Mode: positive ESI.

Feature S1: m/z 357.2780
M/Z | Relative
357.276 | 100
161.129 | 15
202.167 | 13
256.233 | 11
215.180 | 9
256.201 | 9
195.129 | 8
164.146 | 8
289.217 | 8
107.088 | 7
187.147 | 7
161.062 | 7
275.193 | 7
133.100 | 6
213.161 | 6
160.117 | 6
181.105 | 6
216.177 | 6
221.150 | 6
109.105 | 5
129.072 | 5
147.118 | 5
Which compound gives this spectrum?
Best ion formula, uncertain: C24H37O2+. A better scan would help confirm this. RT 9.5 min.

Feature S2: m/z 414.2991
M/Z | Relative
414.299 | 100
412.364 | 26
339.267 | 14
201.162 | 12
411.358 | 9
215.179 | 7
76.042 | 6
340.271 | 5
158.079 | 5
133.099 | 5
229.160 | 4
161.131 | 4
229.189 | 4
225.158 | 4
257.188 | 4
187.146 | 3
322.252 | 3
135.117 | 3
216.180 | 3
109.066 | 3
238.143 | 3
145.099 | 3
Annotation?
The ion is C26H40NO3+. RT 9.5 min.

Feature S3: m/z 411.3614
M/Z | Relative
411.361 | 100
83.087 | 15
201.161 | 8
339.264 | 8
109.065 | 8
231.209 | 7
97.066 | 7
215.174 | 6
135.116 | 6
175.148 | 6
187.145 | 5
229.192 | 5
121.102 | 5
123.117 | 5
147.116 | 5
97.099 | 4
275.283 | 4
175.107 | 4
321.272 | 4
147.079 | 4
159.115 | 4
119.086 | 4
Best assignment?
Best ion formula, uncertain: C29H47O+. RT 9.5 min.

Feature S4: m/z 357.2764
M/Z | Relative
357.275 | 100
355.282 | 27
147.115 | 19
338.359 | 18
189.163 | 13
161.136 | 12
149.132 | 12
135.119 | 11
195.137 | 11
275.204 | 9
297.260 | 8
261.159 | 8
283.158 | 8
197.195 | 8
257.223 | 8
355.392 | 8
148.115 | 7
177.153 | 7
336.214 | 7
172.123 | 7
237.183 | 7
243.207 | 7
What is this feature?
Best ion formula, uncertain: C24H37O2+. A better scan would help confirm this. RT 9.5 min.

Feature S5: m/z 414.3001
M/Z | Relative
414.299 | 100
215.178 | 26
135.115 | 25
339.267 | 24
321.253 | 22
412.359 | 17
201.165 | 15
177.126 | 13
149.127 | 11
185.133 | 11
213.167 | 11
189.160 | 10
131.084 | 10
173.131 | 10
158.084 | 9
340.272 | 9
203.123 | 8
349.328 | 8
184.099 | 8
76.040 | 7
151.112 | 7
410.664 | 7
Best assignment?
Best ion formula, uncertain: C26H40NO3+. RT 9.6 min.

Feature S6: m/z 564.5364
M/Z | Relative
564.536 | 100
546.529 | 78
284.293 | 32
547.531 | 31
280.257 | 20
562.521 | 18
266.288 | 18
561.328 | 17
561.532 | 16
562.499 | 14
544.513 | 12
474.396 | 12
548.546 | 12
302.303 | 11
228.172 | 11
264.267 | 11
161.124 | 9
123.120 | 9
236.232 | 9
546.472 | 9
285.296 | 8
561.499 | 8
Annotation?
Best ion formula, uncertain: C36H70NO3+. A better scan would help confirm this. RT 9.6 min.

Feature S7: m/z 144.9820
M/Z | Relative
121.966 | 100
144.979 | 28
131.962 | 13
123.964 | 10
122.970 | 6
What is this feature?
Best ion formula, uncertain: C5H2N2NaS+. A better scan would help confirm this. Some main peaks are unassigned, so the spectrum may be mixed. RT 9.6 min.

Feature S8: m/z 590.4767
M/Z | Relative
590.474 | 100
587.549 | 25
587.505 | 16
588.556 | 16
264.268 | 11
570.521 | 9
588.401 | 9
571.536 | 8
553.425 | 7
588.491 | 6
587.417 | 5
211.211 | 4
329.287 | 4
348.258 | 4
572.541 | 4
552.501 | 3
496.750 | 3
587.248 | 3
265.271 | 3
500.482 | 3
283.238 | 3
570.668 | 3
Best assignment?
Best ion formula, uncertain: C36H64NO5+. A better scan would help confirm this. RT 9.6 min.

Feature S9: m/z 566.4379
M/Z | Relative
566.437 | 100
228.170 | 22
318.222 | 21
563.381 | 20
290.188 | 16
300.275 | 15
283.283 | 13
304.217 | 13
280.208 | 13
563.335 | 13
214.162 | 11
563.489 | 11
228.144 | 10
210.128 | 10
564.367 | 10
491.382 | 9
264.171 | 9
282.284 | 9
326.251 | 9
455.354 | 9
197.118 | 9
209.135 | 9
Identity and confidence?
Best ion formula, uncertain: C33H60NO6+. A better scan would help confirm this. RT 9.6 min.

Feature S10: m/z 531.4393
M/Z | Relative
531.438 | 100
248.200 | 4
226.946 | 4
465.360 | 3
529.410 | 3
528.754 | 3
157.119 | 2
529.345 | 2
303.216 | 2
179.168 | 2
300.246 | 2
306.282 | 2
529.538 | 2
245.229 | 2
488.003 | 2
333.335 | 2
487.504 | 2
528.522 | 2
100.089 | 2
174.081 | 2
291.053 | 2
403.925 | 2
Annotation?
Best ion formula, uncertain: C32H60NaO4+. This ion alone may not settle the call. RT 9.6 min.

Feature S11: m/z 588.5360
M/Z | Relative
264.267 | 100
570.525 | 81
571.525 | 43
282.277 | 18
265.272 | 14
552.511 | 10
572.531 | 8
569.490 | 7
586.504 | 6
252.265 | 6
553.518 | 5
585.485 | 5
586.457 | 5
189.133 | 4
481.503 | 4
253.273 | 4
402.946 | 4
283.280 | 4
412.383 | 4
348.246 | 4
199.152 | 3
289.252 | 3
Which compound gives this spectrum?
The ion is C38H70NO3+. A better scan would help confirm this. Estimated probability 0.90. RT 9.6 min.
Fragment ions: 570.525 = C38H68NO2+ loss of H2O; 552.511 = C38H66NO+ loss of 2 H2O; 282.277 = C18H36NO+; 264.267 = C18H34N+

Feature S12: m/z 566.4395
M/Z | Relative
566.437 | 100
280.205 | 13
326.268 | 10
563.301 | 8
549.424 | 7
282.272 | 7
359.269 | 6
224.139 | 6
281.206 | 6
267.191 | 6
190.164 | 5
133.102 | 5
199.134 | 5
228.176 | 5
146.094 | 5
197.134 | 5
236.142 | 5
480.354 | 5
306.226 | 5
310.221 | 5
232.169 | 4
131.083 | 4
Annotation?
Best ion formula, uncertain: C33H60NO6+. RT 9.7 min.

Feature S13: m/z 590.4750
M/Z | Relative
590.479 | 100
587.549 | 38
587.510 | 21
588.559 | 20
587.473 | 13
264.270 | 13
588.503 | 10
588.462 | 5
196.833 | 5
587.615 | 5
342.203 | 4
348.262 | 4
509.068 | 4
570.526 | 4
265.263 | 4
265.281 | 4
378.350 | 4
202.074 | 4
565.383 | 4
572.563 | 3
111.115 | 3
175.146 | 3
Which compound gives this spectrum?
Best ion formula, uncertain: C36H64NO5+. A better scan would help confirm this. RT 9.7 min.

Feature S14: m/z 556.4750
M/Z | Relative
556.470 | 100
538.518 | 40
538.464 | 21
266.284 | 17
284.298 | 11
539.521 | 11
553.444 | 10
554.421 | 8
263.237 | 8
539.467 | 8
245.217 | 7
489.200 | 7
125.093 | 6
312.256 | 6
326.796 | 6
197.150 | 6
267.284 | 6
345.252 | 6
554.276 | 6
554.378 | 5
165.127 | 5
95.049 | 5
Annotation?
Mass differences fit H2O to 538.464. No formula scored well. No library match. RT 9.7 min.

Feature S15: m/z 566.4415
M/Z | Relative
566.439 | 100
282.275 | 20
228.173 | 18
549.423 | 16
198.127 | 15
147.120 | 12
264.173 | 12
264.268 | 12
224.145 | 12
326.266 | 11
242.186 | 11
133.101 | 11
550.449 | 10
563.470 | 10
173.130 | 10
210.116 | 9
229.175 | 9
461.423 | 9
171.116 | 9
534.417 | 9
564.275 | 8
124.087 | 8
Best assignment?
Best ion formula, uncertain: C33H60NO6+. A better scan would help confirm this. RT 9.7 min.

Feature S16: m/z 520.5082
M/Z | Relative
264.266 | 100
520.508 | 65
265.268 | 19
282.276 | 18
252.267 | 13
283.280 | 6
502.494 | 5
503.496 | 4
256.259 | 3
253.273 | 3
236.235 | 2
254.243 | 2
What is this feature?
The ion is C34H66NO2+. Likely class: Sphingolipids. A better scan would help confirm this. Estimated probability 0.97. RT 9.7 min.
Fragment ions: 520.508 = precursor; 502.494 = C34H64NO+ loss of H2O; 264.266 = C18H34N+; 252.267 = C17H34N+

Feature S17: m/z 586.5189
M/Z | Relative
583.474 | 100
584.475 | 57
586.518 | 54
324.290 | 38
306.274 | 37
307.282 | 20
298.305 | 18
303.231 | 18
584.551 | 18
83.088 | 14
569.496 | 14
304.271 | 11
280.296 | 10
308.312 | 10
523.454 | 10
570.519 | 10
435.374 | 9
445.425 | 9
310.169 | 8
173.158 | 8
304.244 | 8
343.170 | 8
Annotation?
Best ion formula, uncertain: C36H69NNaO3+. This ion alone may not settle the call. RT 9.7 min.

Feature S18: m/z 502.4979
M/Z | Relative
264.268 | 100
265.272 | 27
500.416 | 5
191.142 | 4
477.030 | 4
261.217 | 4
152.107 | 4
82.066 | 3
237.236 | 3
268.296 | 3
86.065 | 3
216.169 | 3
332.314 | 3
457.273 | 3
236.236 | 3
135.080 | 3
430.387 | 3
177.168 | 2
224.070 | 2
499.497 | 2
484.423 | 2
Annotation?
Best ion formula, uncertain: C34H64NO+. This ion alone may not settle the call. Estimated probability 0.67. RT 9.7 min.
Fragment ions: 264.268 = C18H34N+; 191.142 = C13H19O+

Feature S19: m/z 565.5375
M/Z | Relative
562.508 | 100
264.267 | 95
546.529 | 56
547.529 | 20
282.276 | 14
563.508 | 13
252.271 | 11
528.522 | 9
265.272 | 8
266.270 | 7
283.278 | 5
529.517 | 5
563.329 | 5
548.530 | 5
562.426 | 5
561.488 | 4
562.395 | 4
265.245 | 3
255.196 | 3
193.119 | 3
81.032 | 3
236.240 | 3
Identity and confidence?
Best ion formula, uncertain: C36H70NO3+. What was isolated is the M+1 isotope of that ion. RT 9.8 min.

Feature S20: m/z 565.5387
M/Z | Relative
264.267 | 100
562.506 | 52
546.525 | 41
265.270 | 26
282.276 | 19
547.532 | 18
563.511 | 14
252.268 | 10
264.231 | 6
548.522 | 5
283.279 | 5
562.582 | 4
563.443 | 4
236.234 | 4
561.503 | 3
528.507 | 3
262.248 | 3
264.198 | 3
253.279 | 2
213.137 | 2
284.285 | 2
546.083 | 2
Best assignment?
Likely the lipid Cer 36:2;O2 (C36H69NO3, [M+H]+). What was isolated is the M+1 isotope of that ion. Estimated probability 0.83. RT 9.8 min.

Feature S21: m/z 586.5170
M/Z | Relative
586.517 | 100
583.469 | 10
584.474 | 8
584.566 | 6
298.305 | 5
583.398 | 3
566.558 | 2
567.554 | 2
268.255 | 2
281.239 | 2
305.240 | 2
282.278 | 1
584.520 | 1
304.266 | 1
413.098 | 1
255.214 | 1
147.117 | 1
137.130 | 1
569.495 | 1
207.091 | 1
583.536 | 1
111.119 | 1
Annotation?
Best ion formula, uncertain: C36H69NNaO3+. This ion alone may not settle the call. RT 9.8 min.

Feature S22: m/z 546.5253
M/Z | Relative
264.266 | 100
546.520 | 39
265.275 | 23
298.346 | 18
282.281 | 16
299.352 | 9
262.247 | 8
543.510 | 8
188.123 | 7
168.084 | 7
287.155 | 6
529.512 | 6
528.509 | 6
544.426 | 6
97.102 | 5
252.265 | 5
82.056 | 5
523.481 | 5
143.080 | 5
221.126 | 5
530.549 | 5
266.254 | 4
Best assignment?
Best ion formula, uncertain: C36H68NO2+. Likely class: Sphingolipids. Estimated probability 0.80. RT 9.8 min.
Fragment ions: 546.520 = precursor; 528.509 = C36H66NO+ loss of H2O; 298.346 = C20H44N+; 264.266 = C18H34N+; 97.102 = C7H13+

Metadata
Organism or sample type: Homo sapiens
MS platform: impact
Method: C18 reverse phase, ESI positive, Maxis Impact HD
Clinical group: healthy
Time: day 12
Extract: ethanol-water (9:1)
Material: feces
Project: Malawi Legume Study
